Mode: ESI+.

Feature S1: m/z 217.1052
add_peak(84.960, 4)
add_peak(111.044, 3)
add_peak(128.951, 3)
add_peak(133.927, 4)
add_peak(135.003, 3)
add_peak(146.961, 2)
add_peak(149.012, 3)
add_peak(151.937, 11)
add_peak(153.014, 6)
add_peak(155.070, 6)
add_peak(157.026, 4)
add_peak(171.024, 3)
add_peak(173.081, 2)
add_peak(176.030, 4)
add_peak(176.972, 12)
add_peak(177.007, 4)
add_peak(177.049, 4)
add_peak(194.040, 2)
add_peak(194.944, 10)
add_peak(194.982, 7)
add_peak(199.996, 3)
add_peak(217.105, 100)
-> By mass alone: 173.081 C8H13O4+, 155.070 C8H11O3+, 111.044 C6H7O2+. Observed at 2.6 min.

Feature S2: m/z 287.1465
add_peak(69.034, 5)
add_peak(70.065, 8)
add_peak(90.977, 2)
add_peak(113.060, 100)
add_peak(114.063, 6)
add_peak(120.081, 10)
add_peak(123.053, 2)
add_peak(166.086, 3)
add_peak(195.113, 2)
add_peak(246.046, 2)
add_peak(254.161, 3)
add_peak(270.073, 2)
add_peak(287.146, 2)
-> By mass alone: 120.081 C8H10N+, 70.065 C4H8N+, 69.034 C4H5O+. Observed at 2.6 min.

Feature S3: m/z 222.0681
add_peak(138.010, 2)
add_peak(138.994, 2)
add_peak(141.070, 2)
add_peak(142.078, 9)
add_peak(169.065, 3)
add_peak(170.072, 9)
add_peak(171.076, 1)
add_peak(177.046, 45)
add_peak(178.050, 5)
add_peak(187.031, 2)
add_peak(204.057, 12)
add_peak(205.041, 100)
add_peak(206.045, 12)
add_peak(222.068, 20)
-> Likely Dehydronorketamine, NC1(c2ccccc2Cl)CCC=CC1=O (C12H12ClNO, [M+H]+). Likely class: Benzene and substituted derivatives. Estimated probability 0.74. Observed at 2.6 min.
Candidates for C12H12ClNO [M+H]+, with the chance of each: Dehydronorketamine, NC1(c2ccccc2Cl)CCC=CC1=O: 0.74; something else: 0.26
Annotated peaks: 177.046: C11H10Cl+ loss of CH3NO; 204.057: C12H11ClN+ loss of H2O; 205.041: C12H10ClO+ loss of NH3; 222.068: precursor

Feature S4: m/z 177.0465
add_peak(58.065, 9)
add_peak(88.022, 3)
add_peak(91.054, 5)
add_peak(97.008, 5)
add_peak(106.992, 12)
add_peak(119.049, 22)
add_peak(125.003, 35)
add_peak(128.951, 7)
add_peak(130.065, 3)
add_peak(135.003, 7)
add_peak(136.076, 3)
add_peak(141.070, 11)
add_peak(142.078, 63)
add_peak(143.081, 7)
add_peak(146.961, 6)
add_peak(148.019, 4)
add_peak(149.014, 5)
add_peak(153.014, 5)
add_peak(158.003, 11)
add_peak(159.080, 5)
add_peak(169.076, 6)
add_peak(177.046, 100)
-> The ion is C11H10Cl+. May be an in-source fragment. Observed at 2.6 min.

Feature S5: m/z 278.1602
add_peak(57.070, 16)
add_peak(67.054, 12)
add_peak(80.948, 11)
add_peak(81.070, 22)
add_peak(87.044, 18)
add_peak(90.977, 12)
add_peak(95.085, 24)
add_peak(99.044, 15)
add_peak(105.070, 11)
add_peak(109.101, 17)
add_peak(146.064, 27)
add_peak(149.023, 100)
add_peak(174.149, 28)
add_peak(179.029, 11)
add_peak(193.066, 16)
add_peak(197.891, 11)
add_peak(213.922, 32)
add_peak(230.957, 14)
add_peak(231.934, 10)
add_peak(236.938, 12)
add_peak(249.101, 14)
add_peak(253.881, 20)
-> By mass alone: 109.101 C8H13+, 99.044 C5H7O2+, 95.085 C7H11+, 87.044 C4H7O2+, 81.070 C6H9+, 67.054 C5H7+, 57.070 C4H9+. Observed at 2.6 min.

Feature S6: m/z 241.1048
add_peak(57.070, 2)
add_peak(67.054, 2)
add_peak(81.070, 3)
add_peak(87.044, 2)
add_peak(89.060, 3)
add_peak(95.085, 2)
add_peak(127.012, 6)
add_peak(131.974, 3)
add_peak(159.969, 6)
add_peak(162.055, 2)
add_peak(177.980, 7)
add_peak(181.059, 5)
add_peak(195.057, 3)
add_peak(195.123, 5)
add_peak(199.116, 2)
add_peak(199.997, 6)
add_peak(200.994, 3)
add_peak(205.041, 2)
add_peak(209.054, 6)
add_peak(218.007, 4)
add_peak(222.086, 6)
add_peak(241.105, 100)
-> By mass alone: 95.085 C7H11+, 89.060 C4H9O2+, 87.044 C4H7O2+, 81.070 C6H9+, 67.054 C5H7+, 57.070 C4H9+. Commonly read as 89.060 (polyethylene glycol unit), though other structures fit. Observed at 2.7 min.

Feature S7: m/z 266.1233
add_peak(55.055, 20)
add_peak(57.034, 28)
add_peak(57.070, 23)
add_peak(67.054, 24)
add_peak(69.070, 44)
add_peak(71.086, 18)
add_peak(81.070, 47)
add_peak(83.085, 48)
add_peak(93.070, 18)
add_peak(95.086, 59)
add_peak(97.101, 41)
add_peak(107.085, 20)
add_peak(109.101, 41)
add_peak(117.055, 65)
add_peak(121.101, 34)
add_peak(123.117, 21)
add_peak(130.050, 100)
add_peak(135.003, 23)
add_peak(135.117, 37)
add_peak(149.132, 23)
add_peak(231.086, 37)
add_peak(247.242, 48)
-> Precursor loses H2O + NH3 to 231.086. By mass alone: 130.050 C5H8NO3+, 117.055 C5H9O3+, 71.086 C5H11+, 69.070 C5H9+, 67.054 C5H7+, 57.070 C4H9+, 57.034 C3H5O+, 55.055 C4H7+. Observed at 2.7 min.

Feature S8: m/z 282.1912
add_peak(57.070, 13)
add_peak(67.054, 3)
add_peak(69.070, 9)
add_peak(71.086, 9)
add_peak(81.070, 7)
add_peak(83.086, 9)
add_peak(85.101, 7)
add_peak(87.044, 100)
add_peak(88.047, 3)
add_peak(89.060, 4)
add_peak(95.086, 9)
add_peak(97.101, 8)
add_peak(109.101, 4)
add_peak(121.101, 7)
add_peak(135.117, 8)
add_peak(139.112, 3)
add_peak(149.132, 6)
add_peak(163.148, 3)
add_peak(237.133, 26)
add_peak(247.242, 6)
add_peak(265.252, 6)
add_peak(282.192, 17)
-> Ion C12H28NO6+, likely [M+NH4]+ of C12H24O6; structure open. Estimated probability 0.89. Observed at 2.7 min.
Annotated peaks: 57.070: C4H9+; 69.070: C5H9+; 71.086: C5H11+; 81.070: C6H9+; 83.086: C6H11+; 85.101: C6H13+; 87.044: C4H7O2+; 95.086: C7H11+; 97.101: C7H13+; 121.101: C9H13+; 135.117: C10H15+; 149.132: C11H17+; 237.133: C10H21O6+ loss of C2H7N; 282.192: precursor

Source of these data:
Source: Baboon
MS platform: Q Exactive
Preparation in this study: Polar C18 column, positive polarity, Q Exactive Plus, data-dependent MS2.
Study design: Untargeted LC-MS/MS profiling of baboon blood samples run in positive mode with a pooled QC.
Sample metadata: method: Polar C18, positive polarity, Q Exactive Plus, ddMS2; material: blood
Data set: UTEP Baboon Blood Polar-C18 Positive-Polarity QExactivePlus ddMS2
